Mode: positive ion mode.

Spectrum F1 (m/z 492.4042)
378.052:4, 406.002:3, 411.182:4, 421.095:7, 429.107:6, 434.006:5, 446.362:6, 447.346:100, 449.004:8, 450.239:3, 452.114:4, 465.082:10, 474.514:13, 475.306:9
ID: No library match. Tentative formulas, best first: C30H54NO4+ (25% of fragment height). Mass differences fit C2H7N to 447.346. RT 0.3 min.

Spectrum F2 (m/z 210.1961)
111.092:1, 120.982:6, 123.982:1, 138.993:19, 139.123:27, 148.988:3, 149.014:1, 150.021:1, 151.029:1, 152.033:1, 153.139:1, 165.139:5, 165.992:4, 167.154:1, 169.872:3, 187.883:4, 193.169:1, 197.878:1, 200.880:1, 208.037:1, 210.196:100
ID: Ion formula probably C12H24N3+. RT 0.3 min.

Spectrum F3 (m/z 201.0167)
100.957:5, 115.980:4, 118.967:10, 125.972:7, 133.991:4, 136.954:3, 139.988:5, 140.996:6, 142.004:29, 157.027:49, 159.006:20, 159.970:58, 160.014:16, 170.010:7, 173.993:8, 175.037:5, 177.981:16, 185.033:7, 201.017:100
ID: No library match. No confident formula. Mass differences fit C2H2O to 159.006, CO2 to 157.027, C2H4O2 to 140.996. RT 0.5 min.

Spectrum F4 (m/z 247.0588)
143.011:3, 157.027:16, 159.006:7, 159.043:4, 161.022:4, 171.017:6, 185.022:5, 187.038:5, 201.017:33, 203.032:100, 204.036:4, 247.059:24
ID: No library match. Tentative formulas, best first: C7H12N4O4P+ (89% of fragment height). Mass differences fit C2H6O to 201.017. RT 1.5 min.

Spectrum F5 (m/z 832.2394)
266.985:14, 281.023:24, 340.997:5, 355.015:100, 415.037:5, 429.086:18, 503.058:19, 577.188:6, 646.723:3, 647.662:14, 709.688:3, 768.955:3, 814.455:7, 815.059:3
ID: Likely siloxane background ion. A better scan would help confirm this. RT 2.6 min.

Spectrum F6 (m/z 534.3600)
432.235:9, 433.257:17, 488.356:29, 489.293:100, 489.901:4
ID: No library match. Tentative formulas, best first: C31H52NO4S+ (66% of fragment height). Mass differences fit CH2O2 to 488.356. RT 2.8 min.

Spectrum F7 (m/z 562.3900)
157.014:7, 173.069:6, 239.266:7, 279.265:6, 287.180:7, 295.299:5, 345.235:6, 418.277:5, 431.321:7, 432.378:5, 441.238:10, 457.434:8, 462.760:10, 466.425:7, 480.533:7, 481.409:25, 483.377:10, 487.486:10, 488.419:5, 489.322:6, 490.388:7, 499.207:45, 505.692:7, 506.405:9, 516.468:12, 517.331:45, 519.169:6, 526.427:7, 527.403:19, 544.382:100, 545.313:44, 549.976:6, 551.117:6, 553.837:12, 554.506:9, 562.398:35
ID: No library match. No confident formula. Mass differences fit H2O to 544.382, C2H7N to 517.331. RT 3.2 min.

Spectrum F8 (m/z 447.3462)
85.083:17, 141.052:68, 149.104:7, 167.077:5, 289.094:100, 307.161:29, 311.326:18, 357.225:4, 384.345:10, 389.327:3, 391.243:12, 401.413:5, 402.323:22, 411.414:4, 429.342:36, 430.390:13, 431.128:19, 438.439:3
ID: Ion formula probably C28H47O4+. Some main peaks are unassigned, so the spectrum may be mixed. RT 3.3 min.

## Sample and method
Species: Mus musculus
MS platform: LTQ Orbitrap Velos
Time: 1 days
Material: lung
Method: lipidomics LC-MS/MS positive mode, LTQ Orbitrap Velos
Treatment: mock infection (PBS)
Data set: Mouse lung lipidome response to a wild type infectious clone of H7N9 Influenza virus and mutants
Keywords: omics, lipidomics, H7N9
